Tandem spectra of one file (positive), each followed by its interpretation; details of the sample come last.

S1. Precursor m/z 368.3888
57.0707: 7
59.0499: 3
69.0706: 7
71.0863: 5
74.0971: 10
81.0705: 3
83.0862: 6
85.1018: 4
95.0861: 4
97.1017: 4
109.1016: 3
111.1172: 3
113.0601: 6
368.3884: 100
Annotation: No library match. No confident formula. Low-mass fragments fit 113.0601 C6H9O2+, 111.1172 C8H15+, 109.1016 C8H13+, 97.1017 C7H13+, 95.0861 C7H11+, 85.1018 C6H13+, 83.0862 C6H11+, 81.0705 C6H9+, 74.0971 C4H12N+, 71.0863 C5H11+, 69.0706 C5H9+, 59.0499 C3H7O+, 57.0707 C4H9+. Eluted at 3174 s.

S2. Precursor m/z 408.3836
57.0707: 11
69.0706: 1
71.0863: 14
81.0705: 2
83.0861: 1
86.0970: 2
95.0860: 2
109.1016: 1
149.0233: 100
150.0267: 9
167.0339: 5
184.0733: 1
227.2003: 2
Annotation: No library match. No confident formula. Low-mass fragments fit 71.0863 C5H11+, 57.0707 C4H9+. Eluted at 3190 s.

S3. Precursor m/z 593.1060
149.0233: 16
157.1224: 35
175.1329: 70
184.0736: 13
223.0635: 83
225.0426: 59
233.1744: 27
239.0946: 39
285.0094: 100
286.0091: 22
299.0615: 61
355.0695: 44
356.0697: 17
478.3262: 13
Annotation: Likely siloxane background ion. Estimated probability 0.95. Eluted at 3184 s.

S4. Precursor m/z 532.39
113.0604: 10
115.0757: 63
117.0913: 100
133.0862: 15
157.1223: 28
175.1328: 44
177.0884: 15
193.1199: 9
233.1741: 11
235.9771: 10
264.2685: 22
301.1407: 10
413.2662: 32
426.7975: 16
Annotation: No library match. No confident formula. Low-mass fragments fit 117.0913 C6H13O2+, 115.0757 C6H11O2+, 113.0604 C6H9O2+. Eluted at 3195 s.

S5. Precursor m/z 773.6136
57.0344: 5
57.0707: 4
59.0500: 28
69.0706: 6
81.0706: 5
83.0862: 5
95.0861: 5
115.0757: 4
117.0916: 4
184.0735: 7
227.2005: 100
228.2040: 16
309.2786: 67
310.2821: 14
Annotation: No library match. No confident formula. Low-mass fragments fit 83.0862 C6H11+, 81.0706 C6H9+, 69.0706 C5H9+, 59.0500 C3H7O+, 57.0344 C3H5O+. Eluted at 3180 s.

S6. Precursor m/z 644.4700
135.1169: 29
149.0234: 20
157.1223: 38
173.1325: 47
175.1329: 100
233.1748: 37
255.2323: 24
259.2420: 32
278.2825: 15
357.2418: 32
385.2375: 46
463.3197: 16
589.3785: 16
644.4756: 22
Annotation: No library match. No confident formula. Low-mass fragments fit 135.1169 C10H15+. Eluted at 3189 s.

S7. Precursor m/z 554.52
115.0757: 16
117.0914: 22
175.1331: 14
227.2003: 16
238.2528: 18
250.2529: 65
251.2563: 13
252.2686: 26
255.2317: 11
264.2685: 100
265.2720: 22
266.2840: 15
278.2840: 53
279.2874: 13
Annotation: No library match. No confident formula. Low-mass fragments fit 117.0914 C6H13O2+, 115.0757 C6H11O2+. Eluted at 3173 s.

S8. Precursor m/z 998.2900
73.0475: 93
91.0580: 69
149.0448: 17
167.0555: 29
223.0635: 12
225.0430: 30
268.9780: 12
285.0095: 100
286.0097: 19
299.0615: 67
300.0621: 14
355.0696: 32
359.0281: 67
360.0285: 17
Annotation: Likely siloxane background ion. Estimated probability 0.95. Eluted at 3176 s.

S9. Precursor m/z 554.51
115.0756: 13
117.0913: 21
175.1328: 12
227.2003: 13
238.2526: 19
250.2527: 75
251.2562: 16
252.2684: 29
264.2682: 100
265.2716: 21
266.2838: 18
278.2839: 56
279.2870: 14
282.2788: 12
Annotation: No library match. No confident formula. Low-mass fragments fit 117.0913 C6H13O2+, 115.0756 C6H11O2+. Eluted at 3185 s.

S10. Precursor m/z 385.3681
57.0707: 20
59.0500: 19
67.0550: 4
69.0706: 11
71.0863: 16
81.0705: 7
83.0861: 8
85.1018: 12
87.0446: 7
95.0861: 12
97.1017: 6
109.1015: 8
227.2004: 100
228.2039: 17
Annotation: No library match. No confident formula. Low-mass fragments fit 109.1015 C8H13+, 97.1017 C7H13+, 95.0861 C7H11+, 87.0446 C4H7O2+, 85.1018 C6H13+, 83.0861 C6H11+, 81.0705 C6H9+, 71.0863 C5H11+, 69.0706 C5H9+, 59.0500 C3H7O+, 57.0707 C4H9+. Eluted at 3176 s.

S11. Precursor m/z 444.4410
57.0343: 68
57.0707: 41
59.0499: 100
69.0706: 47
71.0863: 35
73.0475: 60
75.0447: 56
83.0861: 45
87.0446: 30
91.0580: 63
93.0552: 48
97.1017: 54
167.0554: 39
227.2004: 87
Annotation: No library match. No confident formula. Low-mass fragments fit 97.1017 C7H13+, 93.0552 C3H9O3+, 87.0446 C4H7O2+, 83.0861 C6H11+, 75.0447 C3H7O2+, 71.0863 C5H11+, 69.0706 C5H9+, 59.0499 C3H7O+, 57.0707 C4H9+, 57.0343 C3H5O+. Eluted at 3184 s.

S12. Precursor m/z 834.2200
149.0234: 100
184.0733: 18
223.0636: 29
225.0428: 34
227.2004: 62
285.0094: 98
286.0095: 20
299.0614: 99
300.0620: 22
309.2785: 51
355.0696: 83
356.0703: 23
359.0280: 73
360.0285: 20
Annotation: Likely siloxane background ion. This scan alone may not settle the call. Estimated probability 0.93. Eluted at 3187 s.

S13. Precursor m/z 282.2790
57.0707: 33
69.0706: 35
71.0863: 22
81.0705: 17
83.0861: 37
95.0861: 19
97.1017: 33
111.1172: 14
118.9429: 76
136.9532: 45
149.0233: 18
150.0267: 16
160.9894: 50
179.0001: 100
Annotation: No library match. No confident formula. Low-mass fragments fit 111.1172 C8H15+, 97.1017 C7H13+, 95.0861 C7H11+, 83.0861 C6H11+, 81.0705 C6H9+, 71.0863 C5H11+, 69.0706 C5H9+, 57.0707 C4H9+. Eluted at 3192 s.

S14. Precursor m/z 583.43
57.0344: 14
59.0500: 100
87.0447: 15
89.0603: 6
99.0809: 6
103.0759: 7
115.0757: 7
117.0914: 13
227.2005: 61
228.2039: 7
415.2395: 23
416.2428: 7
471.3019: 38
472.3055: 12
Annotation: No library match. No confident formula. Low-mass fragments fit 117.0914 C6H13O2+, 115.0757 C6H11O2+, 103.0759 C5H11O2+, 99.0809 C6H11O+, 89.0603 C4H9O2+, 87.0447 C4H7O2+, 59.0500 C3H7O+, 57.0344 C3H5O+. Eluted at 3193 s.

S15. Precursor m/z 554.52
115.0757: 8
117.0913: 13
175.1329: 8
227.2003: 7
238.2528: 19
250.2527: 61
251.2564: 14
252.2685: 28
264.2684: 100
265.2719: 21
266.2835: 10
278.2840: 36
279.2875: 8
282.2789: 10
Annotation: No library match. No confident formula. Low-mass fragments fit 117.0913 C6H13O2+, 115.0757 C6H11O2+. Eluted at 3196 s.

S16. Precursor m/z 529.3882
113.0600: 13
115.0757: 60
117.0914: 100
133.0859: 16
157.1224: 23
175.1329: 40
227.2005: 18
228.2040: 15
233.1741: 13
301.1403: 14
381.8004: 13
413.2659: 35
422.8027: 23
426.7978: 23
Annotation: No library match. No confident formula. Low-mass fragments fit 117.0914 C6H13O2+, 115.0757 C6H11O2+, 113.0600 C6H9O2+. Eluted at 3199 s.

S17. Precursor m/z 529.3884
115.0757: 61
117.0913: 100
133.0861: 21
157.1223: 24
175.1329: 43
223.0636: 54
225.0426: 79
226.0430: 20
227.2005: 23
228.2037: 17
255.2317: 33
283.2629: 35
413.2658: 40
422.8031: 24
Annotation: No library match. No confident formula. Low-mass fragments fit 117.0913 C6H13O2+, 115.0757 C6H11O2+. Eluted at 3167 s.

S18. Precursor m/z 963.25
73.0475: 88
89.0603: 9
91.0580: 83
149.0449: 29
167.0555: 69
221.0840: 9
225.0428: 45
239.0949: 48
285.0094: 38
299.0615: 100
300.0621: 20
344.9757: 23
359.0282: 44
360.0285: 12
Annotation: Likely siloxane background ion. Estimated probability 0.95. Eluted at 3179 s.

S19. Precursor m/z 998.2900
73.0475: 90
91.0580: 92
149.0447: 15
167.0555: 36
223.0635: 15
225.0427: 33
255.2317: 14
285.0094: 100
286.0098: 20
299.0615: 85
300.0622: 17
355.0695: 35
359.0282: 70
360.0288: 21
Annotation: Likely siloxane background ion. Estimated probability 0.95. Eluted at 3198 s.

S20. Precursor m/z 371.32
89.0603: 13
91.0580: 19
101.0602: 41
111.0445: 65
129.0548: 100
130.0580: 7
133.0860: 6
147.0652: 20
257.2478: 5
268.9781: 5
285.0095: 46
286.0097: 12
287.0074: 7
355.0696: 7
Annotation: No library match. No confident formula. Low-mass fragments fit 111.0445 C6H7O2+, 101.0602 C5H9O2+, 89.0603 C4H9O2+. Eluted at 3205 s.

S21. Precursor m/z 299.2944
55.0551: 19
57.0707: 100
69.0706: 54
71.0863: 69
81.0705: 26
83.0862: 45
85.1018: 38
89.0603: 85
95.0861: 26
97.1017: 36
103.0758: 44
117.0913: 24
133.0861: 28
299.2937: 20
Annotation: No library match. No confident formula. Low-mass fragments fit 117.0913 C6H13O2+, 103.0758 C5H11O2+, 97.1017 C7H13+, 95.0861 C7H11+, 89.0603 C4H9O2+, 85.1018 C6H13+, 83.0862 C6H11+, 81.0705 C6H9+, 71.0863 C5H11+, 69.0706 C5H9+, 57.0707 C4H9+, 55.0551 C4H7+. Often a marker: 89.0603 (polyethylene glycol unit); isomers are possible. Eluted at 3183 s.

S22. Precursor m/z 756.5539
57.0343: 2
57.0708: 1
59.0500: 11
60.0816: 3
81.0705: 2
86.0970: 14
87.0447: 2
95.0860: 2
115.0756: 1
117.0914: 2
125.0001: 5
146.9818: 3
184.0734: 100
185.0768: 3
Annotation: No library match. No confident formula. Low-mass fragments fit 86.0970 C5H12N+, 59.0500 C3H7O+. Eluted at 3207 s.

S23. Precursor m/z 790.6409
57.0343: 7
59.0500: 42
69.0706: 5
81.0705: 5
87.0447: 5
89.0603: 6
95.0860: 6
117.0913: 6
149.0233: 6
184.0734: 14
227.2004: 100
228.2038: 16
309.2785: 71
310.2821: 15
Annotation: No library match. No confident formula. Low-mass fragments fit 117.0913 C6H13O2+, 95.0860 C7H11+, 89.0603 C4H9O2+, 87.0447 C4H7O2+, 59.0500 C3H7O+, 57.0343 C3H5O+. Eluted at 3189 s.

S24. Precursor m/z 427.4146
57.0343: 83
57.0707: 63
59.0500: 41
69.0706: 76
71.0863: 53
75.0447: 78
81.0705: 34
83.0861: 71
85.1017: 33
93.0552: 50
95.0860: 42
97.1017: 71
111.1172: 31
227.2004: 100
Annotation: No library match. No confident formula. Low-mass fragments fit 111.1172 C8H15+, 97.1017 C7H13+, 95.0860 C7H11+, 93.0552 C3H9O3+, 85.1017 C6H13+, 83.0861 C6H11+, 81.0705 C6H9+, 75.0447 C3H7O2+, 71.0863 C5H11+, 69.0706 C5H9+, 59.0500 C3H7O+, 57.0707 C4H9+, 57.0343 C3H5O+. Eluted at 3191 s.

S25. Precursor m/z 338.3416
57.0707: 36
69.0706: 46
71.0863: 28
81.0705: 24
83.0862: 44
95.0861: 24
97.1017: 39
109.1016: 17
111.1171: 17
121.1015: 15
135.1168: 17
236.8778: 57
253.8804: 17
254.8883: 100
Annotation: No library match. No confident formula. Low-mass fragments fit 121.1015 C9H13+, 111.1171 C8H15+, 109.1016 C8H13+, 97.1017 C7H13+, 95.0861 C7H11+, 83.0862 C6H11+, 81.0705 C6H9+, 71.0863 C5H11+, 69.0706 C5H9+, 57.0707 C4H9+. Eluted at 3166 s.

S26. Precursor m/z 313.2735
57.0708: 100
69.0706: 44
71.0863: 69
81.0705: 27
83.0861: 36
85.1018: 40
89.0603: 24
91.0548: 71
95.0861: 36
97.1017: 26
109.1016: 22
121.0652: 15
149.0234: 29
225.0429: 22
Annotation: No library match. No confident formula. Low-mass fragments fit 109.1016 C8H13+, 97.1017 C7H13+, 95.0861 C7H11+, 91.0548 C7H7+, 89.0603 C4H9O2+, 85.1018 C6H13+, 83.0861 C6H11+, 81.0705 C6H9+, 71.0863 C5H11+, 69.0706 C5H9+, 57.0708 C4H9+. Often a marker: 91.0548 (benzyl or tropylium), 89.0603 (polyethylene glycol unit); isomers are possible. Eluted at 3182 s.

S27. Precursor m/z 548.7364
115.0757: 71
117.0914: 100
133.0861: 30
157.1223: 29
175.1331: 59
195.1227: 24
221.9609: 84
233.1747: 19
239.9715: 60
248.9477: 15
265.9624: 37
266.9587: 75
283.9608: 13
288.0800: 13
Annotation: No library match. No confident formula. Low-mass fragments fit 117.0914 C6H13O2+, 115.0757 C6H11O2+. Eluted at 3166 s.

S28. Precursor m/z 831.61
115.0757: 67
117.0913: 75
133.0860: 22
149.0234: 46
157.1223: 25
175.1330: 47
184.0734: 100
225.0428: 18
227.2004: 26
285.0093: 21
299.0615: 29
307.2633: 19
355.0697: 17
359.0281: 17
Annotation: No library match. No confident formula. Low-mass fragments fit 117.0913 C6H13O2+, 115.0757 C6H11O2+. Eluted at 3178 s.

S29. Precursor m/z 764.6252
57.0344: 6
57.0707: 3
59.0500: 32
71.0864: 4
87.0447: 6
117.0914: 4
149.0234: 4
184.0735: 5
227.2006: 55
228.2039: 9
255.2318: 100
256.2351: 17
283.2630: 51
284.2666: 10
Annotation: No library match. No confident formula. Low-mass fragments fit 87.0447 C4H7O2+, 59.0500 C3H7O+, 57.0344 C3H5O+. Eluted at 3172 s.

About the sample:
Organism: Theonella swinhoei
Mass spectrometer: Q Exactive
Preparation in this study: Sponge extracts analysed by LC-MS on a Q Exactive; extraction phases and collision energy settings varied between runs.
Dataset: Theonella swinhoei (white chemotype)
